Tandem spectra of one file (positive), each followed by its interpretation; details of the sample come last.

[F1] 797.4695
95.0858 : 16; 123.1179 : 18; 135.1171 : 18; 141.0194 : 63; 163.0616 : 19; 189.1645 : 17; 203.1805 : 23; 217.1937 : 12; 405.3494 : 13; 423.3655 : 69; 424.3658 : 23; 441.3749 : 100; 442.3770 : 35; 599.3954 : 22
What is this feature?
[M+H]+ of C42H68O14; a weak lead is Soyasaponin III, CC1(C)CC(O)C2(C)CCC3(C)C(=CCC4C5(C)CCC(OC6OC(C(=O)O)C(O)C(O)C6OC6OC(CO)C(O)C(O)C6O)C(C)(CO)C5CCC43C)C2C1 or something close to it. Confidence 0.66. Eluted at 226 s.
Peak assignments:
m/z 95.0858 C7H11+
m/z 123.1179 C9H15+
m/z 135.1171 C10H15+
m/z 141.0194 C6H5O4+
m/z 189.1645 C14H21+
m/z 203.1805 C15H23+
m/z 423.3655 C30H47O+
m/z 441.3749 C30H49O2+
m/z 599.3954 C36H55O7+ (C6H14O7 lost)
Chance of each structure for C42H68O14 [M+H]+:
Soyasaponin III, CC1(C)CC(O)C2(C)CCC3(C)C(=CCC4C5(C)CCC(OC6OC(C(=O)O)C(O)C(O)C6OC6OC(CO)C(O)C(O)C6O)C(C)(CO)C5CCC43C)C2C1: 0.66
CC1(C)CC2C3=CCC4C5(C)CCC(OC6OC(C(=O)O)C(O)C(O)C6OC6OC(CO)C(O)C(O)C6O)C(C)(CO)C5CCC4(C)C3(C)CCC2(C)CC1O: 0.07
not listed: 0.27

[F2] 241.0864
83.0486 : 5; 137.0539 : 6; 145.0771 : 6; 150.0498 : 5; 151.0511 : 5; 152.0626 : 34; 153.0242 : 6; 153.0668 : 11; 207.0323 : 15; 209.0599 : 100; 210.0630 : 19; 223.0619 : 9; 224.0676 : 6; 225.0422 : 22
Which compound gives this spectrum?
Likely formula C15H12O3 ([M+H]+, ion C15H13O3+). Confidence 0.89. Eluted at 230 s.
Peak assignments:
m/z 83.0486 C5H7O+ (C10H6O2 lost)
m/z 152.0626 C12H8+•
m/z 209.0599 C14H9O2+ (CH4O lost)
Chance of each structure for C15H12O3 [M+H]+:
Methyl 2-benzoylbenzoate, COC(=O)c1ccccc1C(=O)c1ccccc1: 0.31
methyl 2-(4-formylphenyl)benzoate, COC(=O)c1ccccc1-c1ccc(C=O)cc1: 0.03
not listed: 0.66

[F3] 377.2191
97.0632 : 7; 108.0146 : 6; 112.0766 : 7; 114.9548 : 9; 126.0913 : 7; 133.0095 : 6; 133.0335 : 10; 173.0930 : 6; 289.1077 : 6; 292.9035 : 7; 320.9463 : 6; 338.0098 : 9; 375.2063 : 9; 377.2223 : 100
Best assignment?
Ion formula probably C22H30N2NaO2+. This ion alone may not settle the call. Eluted at 223 s.

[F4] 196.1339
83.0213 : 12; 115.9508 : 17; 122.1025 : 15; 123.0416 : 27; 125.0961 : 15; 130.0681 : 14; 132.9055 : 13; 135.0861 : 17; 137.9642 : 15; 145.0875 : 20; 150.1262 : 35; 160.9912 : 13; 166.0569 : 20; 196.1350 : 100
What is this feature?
Ion formula probably C11H18NO2+. Eluted at 227 s.

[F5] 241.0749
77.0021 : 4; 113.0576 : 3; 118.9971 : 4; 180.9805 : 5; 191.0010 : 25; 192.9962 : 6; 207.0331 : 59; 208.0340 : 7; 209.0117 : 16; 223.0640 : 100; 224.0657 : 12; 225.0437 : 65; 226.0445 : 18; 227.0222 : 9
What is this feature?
Reads as siloxane background ion. Confidence 0.95. Eluted at 214 s.

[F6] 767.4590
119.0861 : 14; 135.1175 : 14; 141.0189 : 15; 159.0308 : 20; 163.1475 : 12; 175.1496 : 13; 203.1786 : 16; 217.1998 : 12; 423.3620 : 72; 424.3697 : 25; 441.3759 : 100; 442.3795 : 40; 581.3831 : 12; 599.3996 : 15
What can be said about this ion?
Likely Soyasaponin IV, CC1(C)CC(O)C2(C)CCC3(C)C(=CCC4C5(C)CCC(OC6OC(C(=O)O)C(O)C(O)C6OC6OCC(O)C(O)C6O)C(C)(CO)C5CCC43C)C2C1 or a close isomer (C41H66O13, [M+H]+). Confidence 0.82. Eluted at 229 s.
Peak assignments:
m/z 119.0861 C9H11+
m/z 135.1175 C10H15+
m/z 141.0189 C6H5O4+
m/z 163.1475 C12H19+
m/z 203.1786 C15H23+
m/z 423.3620 C30H47O+
m/z 424.3697 C30H48O+•
m/z 441.3759 C30H49O2+
m/z 599.3996 C29H59O12+ (C12H8O lost)
Chance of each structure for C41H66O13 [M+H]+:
Soyasaponin IV, CC1(C)CC(O)C2(C)CCC3(C)C(=CCC4C5(C)CCC(OC6OC(C(=O)O)C(O)C(O)C6OC6OCC(O)C(O)C6O)C(C)(CO)C5CCC43C)C2C1: 0.30
CC1(C)CC(O)C2(C)CCC3(C)C(=CCC4C5(C)CCC(OC6OC(C(=O)O)C(O)C(O)C6OC6OC(CO)C(O)C6O)C(C)(CO)C5CCC43C)C2C1: 0.05
not listed: 0.65

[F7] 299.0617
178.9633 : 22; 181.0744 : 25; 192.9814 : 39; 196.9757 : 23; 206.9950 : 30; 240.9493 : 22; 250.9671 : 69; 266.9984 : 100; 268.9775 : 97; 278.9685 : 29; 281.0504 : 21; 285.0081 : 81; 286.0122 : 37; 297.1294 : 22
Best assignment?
Precursor loses H2O to 281.0504. Formula: undetermined. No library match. Eluted at 216 s.

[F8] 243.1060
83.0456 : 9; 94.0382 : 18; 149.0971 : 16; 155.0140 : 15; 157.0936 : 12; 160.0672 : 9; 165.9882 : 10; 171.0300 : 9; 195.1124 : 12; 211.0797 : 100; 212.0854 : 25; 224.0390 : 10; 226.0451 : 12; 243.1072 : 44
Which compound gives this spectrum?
Likely formula C12H18O3S ([M+H]+, ion C12H19O3S+). A better scan would help confirm this. Confidence 0.86. Eluted at 224 s.
Peak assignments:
m/z 149.0971 C10H13O+ (C2H6O2S lost)
m/z 211.0797 C11H15O2S+ (CH4O lost)
m/z 243.1072 C12H19O3S+ (precursor)

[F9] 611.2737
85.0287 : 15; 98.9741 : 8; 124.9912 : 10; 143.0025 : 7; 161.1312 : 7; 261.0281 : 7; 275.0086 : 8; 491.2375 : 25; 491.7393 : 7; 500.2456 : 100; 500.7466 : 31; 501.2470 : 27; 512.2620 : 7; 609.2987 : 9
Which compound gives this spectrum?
By mass alone: 85.0287 C4H5O2+. Formula: undetermined. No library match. Eluted at 220 s.

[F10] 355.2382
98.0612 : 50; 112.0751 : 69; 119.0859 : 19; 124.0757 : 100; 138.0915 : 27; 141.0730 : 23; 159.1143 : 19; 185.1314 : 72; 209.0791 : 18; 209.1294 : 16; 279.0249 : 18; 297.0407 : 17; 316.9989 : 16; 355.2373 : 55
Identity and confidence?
Ion formula probably C22H31N2O2+. A better scan would help confirm this. Eluted at 221 s.

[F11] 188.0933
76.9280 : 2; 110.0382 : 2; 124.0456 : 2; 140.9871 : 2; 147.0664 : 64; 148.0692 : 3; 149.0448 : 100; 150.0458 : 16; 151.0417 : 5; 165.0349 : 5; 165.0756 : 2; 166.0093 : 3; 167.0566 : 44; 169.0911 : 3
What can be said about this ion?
Reads as siloxane background ion. Confidence 0.95. Eluted at 231 s.

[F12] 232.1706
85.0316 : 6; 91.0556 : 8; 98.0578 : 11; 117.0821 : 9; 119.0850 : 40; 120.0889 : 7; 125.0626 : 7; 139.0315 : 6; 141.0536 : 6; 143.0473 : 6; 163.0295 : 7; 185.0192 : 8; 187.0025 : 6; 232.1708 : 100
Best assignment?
Ion formula probably C15H22NO+. Eluted at 232 s.

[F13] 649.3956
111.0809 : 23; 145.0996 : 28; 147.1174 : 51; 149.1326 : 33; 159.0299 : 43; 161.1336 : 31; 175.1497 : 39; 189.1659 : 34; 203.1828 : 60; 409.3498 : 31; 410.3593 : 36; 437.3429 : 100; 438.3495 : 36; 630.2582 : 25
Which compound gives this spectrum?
Composition C36H57O10+; not identified further. Eluted at 231 s.

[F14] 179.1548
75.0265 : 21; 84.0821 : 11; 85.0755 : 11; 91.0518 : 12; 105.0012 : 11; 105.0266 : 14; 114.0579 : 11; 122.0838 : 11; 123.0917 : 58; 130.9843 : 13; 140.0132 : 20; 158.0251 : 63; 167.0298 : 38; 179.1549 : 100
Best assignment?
Ion formula probably C11H19N2+. Eluted at 229 s.

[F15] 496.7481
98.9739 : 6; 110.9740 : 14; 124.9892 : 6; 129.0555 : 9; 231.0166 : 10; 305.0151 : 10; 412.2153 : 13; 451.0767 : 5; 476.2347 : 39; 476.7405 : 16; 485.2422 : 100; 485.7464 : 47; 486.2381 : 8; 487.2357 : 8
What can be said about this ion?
Precursor loses HF to 476.7405. By mass alone: 129.0555 C6H9O3+. Formula: undetermined. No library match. Eluted at 224 s.

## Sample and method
Source: Eggerthella lenta
Instrument: maXis
Preparation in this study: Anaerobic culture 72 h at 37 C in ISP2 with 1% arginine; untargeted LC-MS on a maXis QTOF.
This injection: strain: 22C; medium: ISP2 with 1% arginine; time: 72 h; setting: anaerobic, 37 C; method: maXis
Dataset: UCSF E lenta cultures of 30 isolates
MassIVE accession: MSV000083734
